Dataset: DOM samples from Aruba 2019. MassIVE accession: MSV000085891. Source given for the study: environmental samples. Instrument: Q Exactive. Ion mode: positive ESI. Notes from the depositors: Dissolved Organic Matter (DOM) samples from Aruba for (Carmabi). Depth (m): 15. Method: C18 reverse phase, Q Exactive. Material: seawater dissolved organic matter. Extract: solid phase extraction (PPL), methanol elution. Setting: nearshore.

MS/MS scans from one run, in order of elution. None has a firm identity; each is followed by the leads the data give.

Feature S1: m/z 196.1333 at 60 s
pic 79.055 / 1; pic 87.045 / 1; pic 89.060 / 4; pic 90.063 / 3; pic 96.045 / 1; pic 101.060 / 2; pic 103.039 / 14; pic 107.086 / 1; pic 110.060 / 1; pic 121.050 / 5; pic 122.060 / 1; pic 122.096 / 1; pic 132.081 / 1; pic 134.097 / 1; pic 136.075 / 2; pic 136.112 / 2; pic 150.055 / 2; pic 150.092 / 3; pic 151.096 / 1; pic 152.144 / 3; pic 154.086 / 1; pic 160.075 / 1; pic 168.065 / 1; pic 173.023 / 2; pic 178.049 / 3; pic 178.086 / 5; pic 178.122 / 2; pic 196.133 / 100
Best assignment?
Ion formula C11H18NO2+; adduct and structure open.

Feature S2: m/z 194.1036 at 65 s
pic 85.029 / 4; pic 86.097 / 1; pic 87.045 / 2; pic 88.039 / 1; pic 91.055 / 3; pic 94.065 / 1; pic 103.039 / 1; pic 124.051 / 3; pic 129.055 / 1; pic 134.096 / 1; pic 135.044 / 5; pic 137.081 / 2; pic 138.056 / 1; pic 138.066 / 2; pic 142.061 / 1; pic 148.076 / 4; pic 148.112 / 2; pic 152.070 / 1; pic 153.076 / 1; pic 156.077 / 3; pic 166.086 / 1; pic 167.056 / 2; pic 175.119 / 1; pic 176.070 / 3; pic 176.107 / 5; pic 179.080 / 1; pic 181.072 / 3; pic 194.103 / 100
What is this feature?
Ion formula probably C8H12N5O+. The call may need more than this one scan.

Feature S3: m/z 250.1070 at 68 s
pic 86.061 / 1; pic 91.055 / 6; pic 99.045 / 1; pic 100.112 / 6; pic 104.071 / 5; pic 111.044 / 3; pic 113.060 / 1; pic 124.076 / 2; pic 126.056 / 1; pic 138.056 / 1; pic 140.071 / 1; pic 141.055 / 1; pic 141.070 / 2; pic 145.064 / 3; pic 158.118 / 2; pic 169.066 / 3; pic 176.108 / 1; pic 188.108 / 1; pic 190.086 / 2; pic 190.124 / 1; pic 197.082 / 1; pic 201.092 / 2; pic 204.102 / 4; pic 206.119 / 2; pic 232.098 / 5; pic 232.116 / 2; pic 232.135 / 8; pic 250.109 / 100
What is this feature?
Ion formula probably C13H16NO4+. (p = 0.81).
Fragment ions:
- 86.061 = C4H8NO+
- 91.055 = C7H7+
- 99.045 = C5H7O2+
- 104.071 = C4H10NO2+
- 111.044 = C6H7O2+
- 113.060 = C6H9O2+
- 124.076 = C7H10NO+
- 126.056 = C6H8NO2+
- 138.056 = C7H8NO2+
- 140.071 = C7H10NO2+
- 141.055 = C7H9O3+
- 141.070 = C11H9+
- 145.064 = C10H9O+
- 169.066 = C12H9O+ (loss of CH7NO3)
- 188.108 = C12H14NO+ (loss of CH2O3)
- 190.086 = C11H12NO2+ (loss of C2H4O2)
- 204.102 = C12H14NO2+ (loss of CH2O2)
- 232.098 = C13H14NO3+ (loss of H2O)
- 250.109 = C13H16NO4+ (precursor)

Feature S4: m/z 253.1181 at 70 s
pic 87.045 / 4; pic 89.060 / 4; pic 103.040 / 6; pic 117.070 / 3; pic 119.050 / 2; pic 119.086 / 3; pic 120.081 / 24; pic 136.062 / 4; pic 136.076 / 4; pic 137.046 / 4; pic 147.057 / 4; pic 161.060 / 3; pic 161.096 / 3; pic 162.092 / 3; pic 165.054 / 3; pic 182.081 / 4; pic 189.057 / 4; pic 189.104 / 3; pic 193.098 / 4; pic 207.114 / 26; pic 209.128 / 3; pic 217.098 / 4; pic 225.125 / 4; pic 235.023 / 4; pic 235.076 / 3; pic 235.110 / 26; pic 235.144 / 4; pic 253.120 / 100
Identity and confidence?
Ion formula probably C12H17N2O4+.

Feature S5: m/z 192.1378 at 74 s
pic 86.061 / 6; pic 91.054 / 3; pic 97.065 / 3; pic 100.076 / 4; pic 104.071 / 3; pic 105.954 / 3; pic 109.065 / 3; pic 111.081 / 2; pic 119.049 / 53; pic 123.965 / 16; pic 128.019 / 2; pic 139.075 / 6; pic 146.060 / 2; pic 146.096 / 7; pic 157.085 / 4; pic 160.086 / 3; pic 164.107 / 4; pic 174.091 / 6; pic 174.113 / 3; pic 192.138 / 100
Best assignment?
Tentatively DEET, CCN(CC)C(=O)c1cccc(C)c1 (C12H17NO, [M+H]+). A better scan would help confirm this. (p = 0.55).
Chance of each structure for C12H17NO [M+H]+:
- DEET, CCN(CC)C(=O)c1cccc(C)c1 0.55
- N,N-diethyl-4-methylbenzamide, CCN(CC)C(=O)c1ccc(C)cc1 0.05
- something else 0.40
Fragment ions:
- 86.061 = C4H8NO+
- 91.054 = C7H7+
- 97.065 = C6H9O+ (loss of C6H9N)
- 100.076 = C5H10NO+ (loss of C7H8)
- 109.065 = C7H9O+ (loss of C5H9N)
- 111.081 = C7H11O+ (loss of C5H7N)
- 119.049 = C8H7O+ (loss of C4H11N)
- 146.096 = C10H12N+ (loss of C2H6O)
- 164.107 = C10H14NO+ (loss of C2H4)
- 192.138 = C12H18NO+ (precursor)

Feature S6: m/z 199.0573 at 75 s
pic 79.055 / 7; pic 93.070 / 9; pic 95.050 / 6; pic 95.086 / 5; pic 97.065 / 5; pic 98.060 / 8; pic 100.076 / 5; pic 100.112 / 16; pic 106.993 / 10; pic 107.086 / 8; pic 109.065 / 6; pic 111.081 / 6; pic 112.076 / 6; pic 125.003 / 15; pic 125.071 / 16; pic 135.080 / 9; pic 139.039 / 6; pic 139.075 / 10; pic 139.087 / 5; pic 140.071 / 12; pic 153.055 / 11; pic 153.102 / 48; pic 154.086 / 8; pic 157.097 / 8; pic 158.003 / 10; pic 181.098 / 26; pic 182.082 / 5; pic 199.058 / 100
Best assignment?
Ion formula probably C7H12NaO5+.

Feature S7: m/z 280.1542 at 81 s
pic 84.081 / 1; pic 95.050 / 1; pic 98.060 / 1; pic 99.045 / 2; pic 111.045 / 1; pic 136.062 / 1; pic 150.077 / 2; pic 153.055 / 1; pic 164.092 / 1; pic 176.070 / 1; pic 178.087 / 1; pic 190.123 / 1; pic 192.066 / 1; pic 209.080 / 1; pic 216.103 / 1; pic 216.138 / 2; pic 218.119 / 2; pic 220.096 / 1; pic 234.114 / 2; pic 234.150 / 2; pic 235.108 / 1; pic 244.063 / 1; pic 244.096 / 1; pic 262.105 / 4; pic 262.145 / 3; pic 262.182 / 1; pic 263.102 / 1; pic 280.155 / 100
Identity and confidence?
Ion formula C15H22NO4+; adduct and structure open. (p = 0.94).
Fragment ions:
- 84.081 = C5H10N+
- 95.050 = C6H7O+
- 98.060 = C5H8NO+
- 99.045 = C5H7O2+
- 111.045 = C6H7O2+
- 153.055 = C8H9O3+
- 164.092 = C6H14NO4+
- 176.070 = C10H10NO2+
- 178.087 = C10H12NO2+
- 190.123 = C12H16NO+ (loss of C3H6O3)
- 192.066 = C10H10NO3+ (loss of C5H12O)
- 209.080 = C11H13O4+ (loss of C4H9N)
- 216.103 = C13H14NO2+ (loss of C2H8O2)
- 216.138 = C14H18NO+ (loss of CH2O2 + H2O)
- 218.119 = C13H16NO2+ (loss of C2H6O2)
- 234.114 = C13H16NO3+ (loss of C2H6O)
- 234.150 = C14H20NO2+ (loss of CH2O2)
- 262.145 = C15H20NO3+ (loss of H2O)
- 280.155 = C15H22NO4+ (precursor)

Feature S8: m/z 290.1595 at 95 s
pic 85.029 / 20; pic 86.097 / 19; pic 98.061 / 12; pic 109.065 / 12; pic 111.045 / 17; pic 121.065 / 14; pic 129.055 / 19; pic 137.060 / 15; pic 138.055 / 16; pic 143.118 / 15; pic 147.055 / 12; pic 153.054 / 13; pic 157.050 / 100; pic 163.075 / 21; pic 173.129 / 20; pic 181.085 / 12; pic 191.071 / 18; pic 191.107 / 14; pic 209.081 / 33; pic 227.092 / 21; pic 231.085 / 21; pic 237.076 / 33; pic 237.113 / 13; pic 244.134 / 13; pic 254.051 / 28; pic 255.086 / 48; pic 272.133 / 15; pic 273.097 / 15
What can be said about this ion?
Ion formula probably C13H24NO6+. (p = 0.58).
Fragment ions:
- 85.029 = C4H5O2+
- 86.097 = C5H12N+
- 98.061 = C5H8NO+
- 109.065 = C7H9O+
- 111.045 = C6H7O2+
- 121.065 = C8H9O+
- 129.055 = C6H9O3+
- 137.060 = C8H9O2+
- 138.055 = C7H8NO2+
- 153.054 = C8H9O3+
- 157.050 = C7H9O4+
- 163.075 = C10H11O2+
- 191.071 = C11H11O3+ (loss of C2H13NO3)
- 191.107 = C12H15O2+ (loss of CH9NO4)
- 209.081 = C11H13O4+ (loss of C2H11NO2)
- 227.092 = C11H15O5+ (loss of C2H9NO)
- 237.113 = C13H17O4+ (loss of 2 H2O + NH3)
